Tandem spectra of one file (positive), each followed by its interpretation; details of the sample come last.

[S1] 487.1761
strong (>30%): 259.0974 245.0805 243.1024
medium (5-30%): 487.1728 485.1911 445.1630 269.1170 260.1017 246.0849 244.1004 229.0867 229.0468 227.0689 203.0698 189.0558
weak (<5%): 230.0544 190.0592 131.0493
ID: Best ion formula, uncertain: C29H27O7+. Another ion of the same compound would help confirm this. tR 6.5 min.

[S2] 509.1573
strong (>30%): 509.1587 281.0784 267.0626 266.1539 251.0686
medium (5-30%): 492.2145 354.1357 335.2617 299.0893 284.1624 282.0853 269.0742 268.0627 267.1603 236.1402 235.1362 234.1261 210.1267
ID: Best ion formula, uncertain: C29H26NaO7+. A better scan would help confirm this. tR 6.5 min.

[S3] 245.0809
strong (>30%): 245.0830 [precursor] 189.0550 [C11H9O3+ loss of C3H4O] 131.0490 [C9H7O+ loss of C5H6O3]
medium (5-30%): 229.0900 227.0705 [C14H11O3+ loss of H2O] 203.0684 199.0758 [C13H11O2+ loss of CH2O2] 190.0586 175.0393 [C10H7O3+ loss of C4H6O] 159.0428 [C10H7O2+ loss of C4H6O2] 132.0515
weak (<5%): 243.0987 213.0527 187.0367 179.0638 177.0441 176.0427 147.0441 [C9H7O2+ loss of C5H6O2]
ID: C14H13O4+; most likely C14H12O4 as [M+H]+. No structure assigned. Likely class: Coumarins and derivatives. Confidence 0.73. tR 6.5 min.

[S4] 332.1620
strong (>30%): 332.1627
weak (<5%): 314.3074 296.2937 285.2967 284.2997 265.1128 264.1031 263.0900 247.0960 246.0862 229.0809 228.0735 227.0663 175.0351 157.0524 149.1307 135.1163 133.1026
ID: Composition C20H23NNaO2+; not identified further. Another ion of the same compound would help confirm this. tR 6.5 min.

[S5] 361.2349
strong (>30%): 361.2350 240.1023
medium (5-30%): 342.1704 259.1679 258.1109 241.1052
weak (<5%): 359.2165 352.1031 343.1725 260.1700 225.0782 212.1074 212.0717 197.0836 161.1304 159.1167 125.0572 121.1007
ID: C20H34NaO4+; most likely C20H34O4 as [M+Na]+. No structure assigned. Some main peaks are unassigned, so the spectrum may be mixed. tR 6.5 min.

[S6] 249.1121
strong (>30%): 249.1123 [precursor]
medium (5-30%): 231.1037 219.0652 [C12H11O4+ loss of C2H6] 201.0535 [C12H9O3+ loss of C2H8O] 193.0497 [C10H9O4+ loss of C4H8]
weak (<5%): 235.1330 234.0866 219.0989 217.0840 195.0647 [C10H11O4+ loss of C4H6] 189.0562 181.0499 [C9H9O4+ loss of C5H8] 177.0528 175.0762 165.0559 163.0388 [C9H7O3+ loss of C5H10O] 135.0437 [C8H7O2+ loss of C6H10O2] 133.0648 [C9H9O+ loss of C5H8O3]
ID: Composition C14H17O4+; not identified further. A better scan would help confirm this. Confidence 0.96. tR 6.5 min.

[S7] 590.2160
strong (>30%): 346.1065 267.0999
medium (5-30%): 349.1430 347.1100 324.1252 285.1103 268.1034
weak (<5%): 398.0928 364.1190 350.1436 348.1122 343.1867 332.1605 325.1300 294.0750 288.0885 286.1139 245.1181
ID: Best ion formula, uncertain: C34H33NNaO7+. tR 6.6 min.

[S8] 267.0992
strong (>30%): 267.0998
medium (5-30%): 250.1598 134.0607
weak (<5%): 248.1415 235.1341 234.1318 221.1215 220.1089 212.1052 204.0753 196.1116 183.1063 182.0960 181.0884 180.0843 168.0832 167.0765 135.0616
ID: Best ion formula, uncertain: C15H16NaO3+. Another ion of the same compound would help confirm this. tR 6.6 min.

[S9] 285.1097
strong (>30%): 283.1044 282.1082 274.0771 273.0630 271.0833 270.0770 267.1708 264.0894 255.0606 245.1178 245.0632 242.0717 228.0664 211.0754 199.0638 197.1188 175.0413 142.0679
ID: Best ion formula, uncertain: C15H18NaO4+. A better scan would help confirm this. Some main peaks are unassigned, so the spectrum may be mixed. tR 6.6 min.

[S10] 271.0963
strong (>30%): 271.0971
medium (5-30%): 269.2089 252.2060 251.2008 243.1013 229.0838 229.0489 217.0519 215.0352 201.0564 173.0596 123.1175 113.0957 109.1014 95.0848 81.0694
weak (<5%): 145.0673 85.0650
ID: Composition C16H15O4+; not identified further. tR 6.7 min.

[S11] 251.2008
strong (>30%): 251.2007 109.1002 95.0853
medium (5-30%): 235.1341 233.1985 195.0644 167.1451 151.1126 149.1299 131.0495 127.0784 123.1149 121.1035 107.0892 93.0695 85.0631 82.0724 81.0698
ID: Composition C16H27O2+; not identified further. A better scan would help confirm this. tR 6.8 min.

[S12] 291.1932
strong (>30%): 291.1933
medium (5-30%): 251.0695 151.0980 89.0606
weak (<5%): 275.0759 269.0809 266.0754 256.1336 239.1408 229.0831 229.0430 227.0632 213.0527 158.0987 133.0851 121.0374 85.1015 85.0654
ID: Fragments with one fitting formula: 151.0980 C7H11N4+, 85.1015 C6H13+. tR 6.8 min.

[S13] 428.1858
strong (>30%): 428.1856 [precursor] 200.1075 [C13H14NO+]
medium (5-30%): 372.1217 [C23H18NO4+ loss of C4H8] 306.0771 266.1537 [C18H20NO+ loss of C9H6O3] 201.1105 185.0830
weak (<5%): 426.2664 319.1340 263.0707 234.1150 229.0873 213.0556 210.0902 198.0900 175.0391 161.1308 121.0291
ID: Best ion formula, uncertain: C27H26NO4+. Confidence 0.51. tR 6.8 min.

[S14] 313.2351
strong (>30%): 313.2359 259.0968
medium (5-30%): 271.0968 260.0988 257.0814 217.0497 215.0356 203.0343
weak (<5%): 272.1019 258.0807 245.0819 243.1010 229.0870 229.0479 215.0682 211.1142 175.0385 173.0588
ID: Best ion formula, uncertain: C16H34NaO4+. Another ion of the same compound would help confirm this. tR 6.8 min.

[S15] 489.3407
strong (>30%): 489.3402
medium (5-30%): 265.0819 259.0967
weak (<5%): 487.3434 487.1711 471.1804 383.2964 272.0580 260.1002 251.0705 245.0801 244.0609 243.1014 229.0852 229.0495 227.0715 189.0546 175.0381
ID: Best ion formula, uncertain: C24H50NaO8+. Another ion of the same compound would help confirm this. tR 6.8 min.

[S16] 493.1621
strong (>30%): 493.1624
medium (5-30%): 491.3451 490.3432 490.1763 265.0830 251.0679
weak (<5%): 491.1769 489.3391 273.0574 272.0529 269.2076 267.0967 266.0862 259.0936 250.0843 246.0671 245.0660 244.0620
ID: C29H26NaO6+; most likely C29H26O6 as [M+Na]+. No structure assigned. tR 6.9 min.

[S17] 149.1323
strong (>30%): 149.1320 [precursor]
medium (5-30%): 121.1000 [C9H13+ loss of C2H4] 107.0857 [C8H11+ loss of C3H6] 93.0700 [C7H9+ loss of C4H8]
weak (<5%): 136.1264 121.0647 119.0841 108.1421 108.0880 107.0498 106.8488 105.0690 [C8H9+ loss of C3H8] 95.0853 [C7H11+ loss of C4H6] 94.0744 91.0526 88.0734 81.0686 79.0546 [C6H7+ loss of C5H10]
ID: Composition C11H17+; not identified further. A better scan would help confirm this. Confidence 0.98. tR 6.9 min.

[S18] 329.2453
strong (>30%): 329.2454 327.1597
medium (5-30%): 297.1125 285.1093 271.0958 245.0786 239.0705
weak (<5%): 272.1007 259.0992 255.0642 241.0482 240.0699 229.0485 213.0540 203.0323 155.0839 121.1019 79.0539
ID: Fragments with one fitting formula: 79.0539 C6H7+. tR 7.1 min.

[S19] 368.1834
strong (>30%): 368.1837 [precursor]
medium (5-30%): 198.0526 [C10H9NNaO2+ loss of C10H18O2] 197.0447 [C10H8NNaO2+•] 176.0708 [C10H10NO2+ loss of C10H17NaO2]
weak (<5%): 351.2519 339.1070 338.1015 322.1110 312.0847 298.0718 297.0701 296.0681 267.1190 266.1152 [C15H17NNaO2+ loss of C5H10O2] 199.0573 177.0728 125.0582
ID: C20H27NNaO4+; most likely C20H27NO4 as [M+Na]+. No structure assigned. Confidence 0.78. tR 7.1 min.

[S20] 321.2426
strong (>30%): 321.2423 [precursor] 294.0743 281.0797 219.1743 [C15H23O+ loss of C5H10O2] 201.1632 [C15H21+ loss of C5H12O3] 161.1323 [C12H17+ loss of C8H16O3] 159.1175 [C12H15+ loss of C8H18O3] 151.1115 [C10H15O+ loss of C10H18O2] 145.1002 [C11H13+ loss of C9H20O3] 133.1010 [C10H13+ loss of C10H20O3] 85.0649 [C5H9O+]
medium (5-30%): 309.1023 220.1783 152.1143 147.1158 [C11H15+ loss of C9H18O3] 135.1182 105.0694 [C8H9+] 93.0688 [C7H9+]
ID: C20H33O3+; most likely C20H32O3 as [M+H]+. No structure assigned. Confidence 0.71. tR 7.1 min.

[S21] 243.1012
strong (>30%): 243.1018 [precursor] 189.0542 [C11H9O3+ loss of C4H6] 131.0489 [C9H7O+ loss of C6H8O2]
medium (5-30%): 201.0569 187.0375 175.0384 [C10H7O3+ loss of C5H8] 173.0582 159.0435 [C10H7O2+ loss of C5H8O] 128.0596 115.0556
weak (<5%): 227.0697 [C14H11O3+ loss of CH4] 213.0893 203.0681 200.0778 199.0356 190.0544 185.0584 161.0566
ID: Composition C15H15O3+; not identified further. A better scan would help confirm this. Confidence 0.98. tR 7.2 min.
Ranked candidates for C15H16O4 [M+H-H2O]+: Micromarin F, COc1ccc2ccc(=O)oc2c1CC=C(C)CO: 6% | Auraptenol, C=C(C)C(O)Cc1c(OC)ccc2ccc(=O)oc12: 4% | none of these: 90%

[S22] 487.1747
strong (>30%): 259.0959 [C15H15O4+] 245.0802 [C14H13O4+] 243.1017 [C15H15O3+] 189.0548 [C11H9O3+]
medium (5-30%): 432.1128 431.1134 [C25H19O7+ loss of C4H8] 377.1018 [C22H17O6+ loss of C7H10O] 272.0562 260.0976 253.0863 [C16H13O3+] 246.0840 244.1061 229.0848 [C14H13O3+] 227.0695 [C14H11O3+] 203.0683 201.0542 [C12H9O3+] 175.0389 [C10H7O3+] 131.0473
ID: C29H27O7+; most likely C29H26O7 as [M+H]+. No structure assigned. Confidence 0.84. tR 7.2 min.

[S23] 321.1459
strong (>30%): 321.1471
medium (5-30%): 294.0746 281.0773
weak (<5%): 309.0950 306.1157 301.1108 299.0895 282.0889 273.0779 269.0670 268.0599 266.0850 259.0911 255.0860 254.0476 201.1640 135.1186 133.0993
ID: Composition C19H22NaO3+; not identified further. Another ion of the same compound would help confirm this. tR 7.2 min.

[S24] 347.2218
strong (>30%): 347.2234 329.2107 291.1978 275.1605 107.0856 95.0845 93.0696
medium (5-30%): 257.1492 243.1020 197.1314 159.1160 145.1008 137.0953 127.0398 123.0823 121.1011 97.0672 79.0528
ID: Neutral losses: H2O to 329.2107. Ranked ion formulas (unconfirmed): C21H31O4+, score 0.94. If right, neutral C21H30O4, [M+H]+. If C21H31O4+: fragment formulas: 329.2107 C21H29O3+, 197.1314 C15H17+, 159.1160 C12H15+, 145.1008 C11H13+, 137.0953 C9H13O+, 121.1011 C9H13+, 107.0856 C8H11+, 95.0845 C7H11+, 93.0696 C7H9+. tR 7.2 min.

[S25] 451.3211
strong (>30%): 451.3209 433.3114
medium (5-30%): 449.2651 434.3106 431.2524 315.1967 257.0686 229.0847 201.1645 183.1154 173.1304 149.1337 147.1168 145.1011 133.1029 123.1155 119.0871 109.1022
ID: Best ion formula, uncertain: C30H43O3+. tR 7.3 min.

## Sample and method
Organism or sample type: Citrus sinensis
Instrument: maXis 4G
Preparation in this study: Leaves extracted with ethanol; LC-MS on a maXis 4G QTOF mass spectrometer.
Method: maXis 4G LC-MS
Material: leaf
Extract: ethanol
Project: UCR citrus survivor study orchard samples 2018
